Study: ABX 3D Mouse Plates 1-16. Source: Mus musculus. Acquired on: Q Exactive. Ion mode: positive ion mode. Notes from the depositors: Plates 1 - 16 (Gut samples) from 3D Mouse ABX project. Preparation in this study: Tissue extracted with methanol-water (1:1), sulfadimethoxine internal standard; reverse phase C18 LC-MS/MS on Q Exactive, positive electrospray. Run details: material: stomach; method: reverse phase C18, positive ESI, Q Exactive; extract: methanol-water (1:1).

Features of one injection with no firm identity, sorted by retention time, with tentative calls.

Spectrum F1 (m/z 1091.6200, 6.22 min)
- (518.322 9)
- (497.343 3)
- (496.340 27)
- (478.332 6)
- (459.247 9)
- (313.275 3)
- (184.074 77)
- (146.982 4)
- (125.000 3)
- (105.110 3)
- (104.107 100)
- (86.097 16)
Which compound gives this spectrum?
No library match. No confident formula. By mass alone: 104.107 C5H14NO+, 86.097 C5H12N+. Often a marker: 104.107 (choline); isomers are possible.

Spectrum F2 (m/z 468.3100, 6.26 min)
- (313.274 37) = C19H37O3+
- (184.073 6) = C5H15NO4P+
- (157.049 2)
- (104.107 18) = C5H14NO+
- (83.086 3)
- (76.076 5) = C3H10NO+
- (71.086 3)
- (58.066 100) = C3H8N+
Annotation?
Tentative composition C22H47NO7P+. A better scan would help confirm this. (p = 0.66)

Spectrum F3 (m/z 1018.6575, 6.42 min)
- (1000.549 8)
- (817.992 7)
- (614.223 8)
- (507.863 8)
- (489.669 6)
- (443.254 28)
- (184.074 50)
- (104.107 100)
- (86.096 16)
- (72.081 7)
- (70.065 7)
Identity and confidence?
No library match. No confident formula. By mass alone: 104.107 C5H14NO+, 86.096 C5H12N+, 72.081 C4H10N+, 70.065 C4H8N+. Often a marker: 104.107 (choline); isomers are possible.

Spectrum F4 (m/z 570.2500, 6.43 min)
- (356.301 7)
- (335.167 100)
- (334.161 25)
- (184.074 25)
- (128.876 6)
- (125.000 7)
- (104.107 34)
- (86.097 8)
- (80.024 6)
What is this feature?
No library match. No confident formula. By mass alone: 104.107 C5H14NO+, 86.097 C5H12N+, 80.024 C3H2N3+. Often a marker: 104.107 (choline); isomers are possible.

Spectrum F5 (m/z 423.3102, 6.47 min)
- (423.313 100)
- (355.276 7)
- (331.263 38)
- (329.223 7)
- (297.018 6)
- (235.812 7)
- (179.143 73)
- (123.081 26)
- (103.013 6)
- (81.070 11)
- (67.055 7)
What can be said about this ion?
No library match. Candidate ion formulas, none certain: C25H43O5+ 0.82. If right, neutral C25H42O5, [M+H]+. Assuming C25H43O5+: fragments: 331.263 C22H35O2+, 179.143 C12H19O+, 123.081 C8H11O+, 81.070 C6H9+, 67.055 C5H7+.

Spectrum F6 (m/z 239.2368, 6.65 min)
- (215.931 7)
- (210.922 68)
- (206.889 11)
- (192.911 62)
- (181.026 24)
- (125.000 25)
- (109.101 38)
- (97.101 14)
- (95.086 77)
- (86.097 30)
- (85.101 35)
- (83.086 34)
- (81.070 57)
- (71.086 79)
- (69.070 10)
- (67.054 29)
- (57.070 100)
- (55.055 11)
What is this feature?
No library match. No confident formula. By mass alone: 109.101 C8H13+, 97.101 C7H13+, 95.086 C7H11+, 85.101 C6H13+, 83.086 C6H11+, 81.070 C6H9+, 71.086 C5H11+, 69.070 C5H9+, 67.054 C5H7+, 57.070 C4H9+, 55.055 C4H7+.

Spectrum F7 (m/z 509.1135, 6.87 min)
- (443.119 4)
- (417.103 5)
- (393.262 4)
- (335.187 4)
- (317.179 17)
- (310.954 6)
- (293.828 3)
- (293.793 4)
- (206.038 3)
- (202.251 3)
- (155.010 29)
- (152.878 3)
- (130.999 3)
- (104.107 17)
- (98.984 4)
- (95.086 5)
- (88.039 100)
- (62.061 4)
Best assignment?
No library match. No confident formula. By mass alone: 104.107 C5H14NO+, 88.039 C3H6NO2+. Often a marker: 104.107 (choline); isomers are possible.

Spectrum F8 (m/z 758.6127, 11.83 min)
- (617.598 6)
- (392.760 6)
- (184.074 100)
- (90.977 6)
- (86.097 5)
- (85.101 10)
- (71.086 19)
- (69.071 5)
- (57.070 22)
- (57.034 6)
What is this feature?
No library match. No confident formula. By mass alone: 86.097 C5H12N+, 85.101 C6H13+, 71.086 C5H11+, 69.071 C5H9+, 57.070 C4H9+, 57.034 C3H5O+.
